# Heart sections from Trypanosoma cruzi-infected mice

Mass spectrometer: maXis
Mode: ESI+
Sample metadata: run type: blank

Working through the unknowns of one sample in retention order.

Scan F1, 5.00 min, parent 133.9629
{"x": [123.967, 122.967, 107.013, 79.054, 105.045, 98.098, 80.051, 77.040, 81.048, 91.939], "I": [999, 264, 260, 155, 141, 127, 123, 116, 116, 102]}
Likely inorganic or metal-containing ion. This scan alone may not settle the call.

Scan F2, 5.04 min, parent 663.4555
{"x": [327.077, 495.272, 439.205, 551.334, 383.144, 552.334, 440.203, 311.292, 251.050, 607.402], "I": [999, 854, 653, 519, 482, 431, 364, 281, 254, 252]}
Tentatively Tris(2,4-di-tert-butylphenyl)phosphate, CC(C)(C)c1ccc(OP(=O)(Oc2ccc(C(C)(C)C)cc2C(C)(C)C)Oc2ccc(C(C)(C)C)cc2C(C)(C)C)c(C(C)(C)C)c1 (C42H63O4P, [M+H]+).
Chance of each structure for C42H63O4P [M+H]+: Tris(2,4-di-tert-butylphenyl)phosphate, CC(C)(C)c1ccc(OP(=O)(Oc2ccc(C(C)(C)C)cc2C(C)(C)C)Oc2ccc(C(C)(C)C)cc2C(C)(C)C)c(C(C)(C)C)c1 50%; tris(3,5-ditert-butylphenyl) phosphate, CC(C)(C)c1cc(OP(=O)(Oc2cc(C(C)(C)C)cc(C(C)(C)C)c2)Oc2cc(C(C)(C)C)cc(C(C)(C)C)c2)cc(C(C)(C)C)c1 5%; tris(2,3-ditert-butylphenyl) phosphate, CC(C)(C)c1cccc(OP(=O)(Oc2cccc(C(C)(C)C)c2C(C)(C)C)Oc2cccc(C(C)(C)C)c2C(C)(C)C)c1C(C)(C)C 4%; tris(3,4-ditert-butylphenyl) phosphate, CC(C)(C)c1ccc(OP(=O)(Oc2ccc(C(C)(C)C)c(C(C)(C)C)c2)Oc2ccc(C(C)(C)C)c(C(C)(C)C)c2)cc1C(C)(C)C 4%; none of these 37%
Assigned peaks: 383.144 = C22H24O4P+; 439.205 = C26H32O4P+; 551.334 = C34H48O4P+

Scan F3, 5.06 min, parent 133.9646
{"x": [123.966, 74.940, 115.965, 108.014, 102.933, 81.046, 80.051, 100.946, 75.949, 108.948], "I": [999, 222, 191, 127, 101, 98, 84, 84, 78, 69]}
No confident match or formula.
